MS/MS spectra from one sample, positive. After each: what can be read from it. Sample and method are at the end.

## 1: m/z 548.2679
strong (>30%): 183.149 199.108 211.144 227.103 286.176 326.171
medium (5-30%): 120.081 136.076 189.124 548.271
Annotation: Likely formula C26H37N5O8 ([M+H]+, ion C26H38N5O8+). Estimated probability 0.77. Elutes at 130 s.
Peak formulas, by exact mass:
- m/z 120.081 C8H10N+
- m/z 136.076 C8H10NO+
- m/z 183.149 C10H19N2O+
- m/z 189.124 C8H17N2O3+
- m/z 199.108 C9H15N2O3+
- m/z 211.144 C11H19N2O2+
- m/z 227.103 C10H15N2O4+
- m/z 286.176 C13H24N3O4+
- m/z 326.171 C15H24N3O5+
- m/z 548.271 precursor

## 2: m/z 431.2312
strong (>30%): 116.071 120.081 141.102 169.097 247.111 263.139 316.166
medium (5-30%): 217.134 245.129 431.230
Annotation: Likely formula C22H30N4O5 ([M+H]+, ion C22H31N4O5+). Likely class: Polypeptides. Estimated probability 0.97. Elutes at 131 s.
Ranked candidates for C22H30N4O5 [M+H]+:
- CC(N)C(=O)N1CCCC1C(=O)NC(Cc1ccccc1)C(=O)N1CCCC1C(=O)O (in silico), p=0.22
- something else, p=0.78
Peak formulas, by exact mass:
- m/z 116.071 C5H10NO2+
- m/z 120.081 C8H10N+
- m/z 141.102 C7H13N2O+
- m/z 169.097 C8H13N2O2+
- m/z 217.134 C13H17N2O+
- m/z 245.129 C14H17N2O2+ loss of C8H14N2O3
- m/z 263.139 C14H19N2O3+ loss of C8H12N2O2
- m/z 316.166 C17H22N3O3+ loss of C5H9NO2
- m/z 431.230 precursor

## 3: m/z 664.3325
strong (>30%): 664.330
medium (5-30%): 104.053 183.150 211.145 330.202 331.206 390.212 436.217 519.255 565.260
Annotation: Likely formula C28H47N7O10 ([M+Na]+, ion C28H47N7NaO10+). A better scan would help confirm this. Estimated probability 0.70. Elutes at 131 s.
Peak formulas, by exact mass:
- m/z 183.150 C10H19N2O+
- m/z 211.145 C11H19N2O2+
- m/z 664.330 precursor

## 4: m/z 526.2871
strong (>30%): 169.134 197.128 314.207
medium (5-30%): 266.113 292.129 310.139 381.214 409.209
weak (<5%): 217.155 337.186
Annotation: Likely formula C24H39N5O8 ([M+H]+, ion C24H40N5O8+). Estimated probability 0.89. Elutes at 133 s.
Ranked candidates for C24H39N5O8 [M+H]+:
- CC(C)C(NC(=O)C(NC(=O)C1CCCN1C(=O)C(NC(=O)C1CCC(=O)N1)C(C)O)C(C)C)C(=O)O (in silico), p=0.15
- something else, p=0.85
Peak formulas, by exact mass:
- m/z 169.134 C9H17N2O+
- m/z 197.128 C10H17N2O2+
- m/z 217.155 C10H21N2O3+
- m/z 266.113 C12H16N3O4+
- m/z 292.129 C14H18N3O4+
- m/z 310.139 C14H20N3O5+
- m/z 314.207 C15H28N3O4+
- m/z 381.214 C18H29N4O5+ loss of C6H11NO3
- m/z 409.209 C19H29N4O6+ loss of C5H11NO2

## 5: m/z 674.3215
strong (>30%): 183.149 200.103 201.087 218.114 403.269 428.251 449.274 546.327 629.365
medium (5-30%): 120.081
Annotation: Ion formula probably C28H48N7O10S+. Another ion of the same compound would help confirm this. Estimated probability 0.63. Elutes at 130 s.
Peak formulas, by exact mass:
- m/z 120.081 C8H10N+
- m/z 183.149 C10H19N2O+
- m/z 200.103 C8H14N3O3+
- m/z 201.087 C8H13N2O4+

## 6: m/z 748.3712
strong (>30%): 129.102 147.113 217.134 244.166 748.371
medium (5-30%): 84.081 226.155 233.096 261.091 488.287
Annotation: Likely CSCCC(NC(=O)C(N)CCC(=O)O)C(=O)N1CCCC1C(=O)NC(Cc1ccccc1)C(=O)N1CCCC1C(=O)NC(CCCCN)C(=O)O or a close isomer (C35H53N7O9S, [M+H]+). Likely class: Polypeptides. Estimated probability 0.78. Elutes at 131 s.
Ranked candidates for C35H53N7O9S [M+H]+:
- CSCCC(NC(=O)C(N)CCC(=O)O)C(=O)N1CCCC1C(=O)NC(Cc1ccccc1)C(=O)N1CCCC1C(=O)NC(CCCCN)C(=O)O, p=0.78
- something else, p=0.22
Peak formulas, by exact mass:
- m/z 84.081 C5H10N+
- m/z 129.102 C6H13N2O+
- m/z 147.113 C6H15N2O2+
- m/z 217.134 C13H17N2O+
- m/z 226.155 C11H20N3O2+
- m/z 244.166 C11H22N3O3+
- m/z 748.371 precursor

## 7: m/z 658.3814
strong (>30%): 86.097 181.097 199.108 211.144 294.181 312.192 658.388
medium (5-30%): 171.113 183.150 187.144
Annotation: Small ions: 86.097 C5H12N+. Commonly read as 86.097 (leucine or isoleucine immonium), though other structures fit. Elutes at 130 s.

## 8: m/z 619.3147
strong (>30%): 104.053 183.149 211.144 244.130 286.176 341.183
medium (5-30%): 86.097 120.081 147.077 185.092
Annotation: Likely formula C26H46N6O9S ([M+H]+, ion C26H47N6O9S+). Likely class: Polypeptides. Estimated probability 0.90. Elutes at 132 s.
Peak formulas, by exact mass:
- m/z 86.097 C5H12N+
- m/z 104.053 C4H10NS+
- m/z 120.081 C8H10N+
- m/z 147.077 C5H11N2O3+
- m/z 183.149 C10H19N2O+
- m/z 185.092 C8H13N2O3+
- m/z 211.144 C11H19N2O2+
- m/z 244.130 C10H18N3O4+
- m/z 286.176 C13H24N3O4+

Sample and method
Listed for the study as a whole: Pseudomonas, Bacillus
Mass spectrometer: Q Exactive
Time: 72 hours
Strain: 1606
Dataset: Pseud Bac timecourse
Accession: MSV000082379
